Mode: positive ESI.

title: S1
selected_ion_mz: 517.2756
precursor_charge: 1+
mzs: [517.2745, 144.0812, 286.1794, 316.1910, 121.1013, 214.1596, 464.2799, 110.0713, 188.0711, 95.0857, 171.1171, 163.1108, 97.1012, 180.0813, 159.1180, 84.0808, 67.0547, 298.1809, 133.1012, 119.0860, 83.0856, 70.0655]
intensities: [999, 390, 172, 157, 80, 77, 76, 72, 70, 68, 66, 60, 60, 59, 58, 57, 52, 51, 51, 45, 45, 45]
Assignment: By mass alone: 171.1171 C13H15+, 144.0812 C10H10N+, 133.1012 C10H13+, 121.1013 C9H13+, 119.0860 C9H11+, 110.0713 C5H8N3+, 97.1012 C7H13+, 95.0857 C7H11+, 84.0808 C5H10N+, 83.0856 C6H11+, 70.0655 C4H8N+, 67.0547 C5H7+. Retention 4.4 min.

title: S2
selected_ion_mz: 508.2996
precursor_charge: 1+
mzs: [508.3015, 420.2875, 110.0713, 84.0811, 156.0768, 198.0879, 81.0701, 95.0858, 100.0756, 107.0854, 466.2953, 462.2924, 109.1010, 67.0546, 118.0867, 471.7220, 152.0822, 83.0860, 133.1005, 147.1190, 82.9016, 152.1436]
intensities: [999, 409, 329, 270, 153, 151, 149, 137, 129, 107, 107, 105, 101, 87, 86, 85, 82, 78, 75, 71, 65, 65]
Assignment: Formula candidates: C26H42N3O7+ (80% of fragment height). By mass alone: 156.0768 C6H10N3O2+, 152.1436 C10H18N+, 133.1005 C10H13+, 118.0867 C5H12NO2+, 110.0713 C5H8N3+, 109.1010 C8H13+, 107.0854 C8H11+, 100.0756 C5H10NO+, 95.0858 C7H11+, 84.0811 C5H10N+, 83.0860 C6H11+, 81.0701 C6H9+, 67.0546 C5H7+. Retention 4.3 min.

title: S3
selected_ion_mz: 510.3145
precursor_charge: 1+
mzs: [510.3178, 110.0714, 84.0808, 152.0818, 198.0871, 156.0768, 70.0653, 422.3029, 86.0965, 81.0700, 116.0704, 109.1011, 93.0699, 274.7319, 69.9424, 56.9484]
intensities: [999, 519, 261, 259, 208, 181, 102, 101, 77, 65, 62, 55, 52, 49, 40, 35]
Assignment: By mass alone: 156.0768 C6H10N3O2+, 152.0818 C7H10N3O+, 116.0704 C5H10NO2+, 110.0714 C5H8N3+, 109.1011 C8H13+, 93.0699 C7H9+, 86.0965 C5H12N+, 84.0808 C5H10N+, 81.0700 C6H9+, 70.0653 C4H8N+. Retention 4.0 min.

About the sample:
Source: Mus musculus
MS platform: Q Exactive
Preparation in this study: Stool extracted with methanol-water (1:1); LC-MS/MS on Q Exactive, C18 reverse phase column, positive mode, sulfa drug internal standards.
Run details: sleep: sleep deprivation; method: C18 reverse phase, positive mode, Q Exactive; material: stool; treatment: MV; strain: C57BL/6N; time: necropsy; extract: methanol-water (1:1); latitude and longitude as deposited: 42.06 N, 87.67 W
Dataset: ONR Primary - Stool
Tags: sleep, GNPS, ONR, Stool, Metabolomics
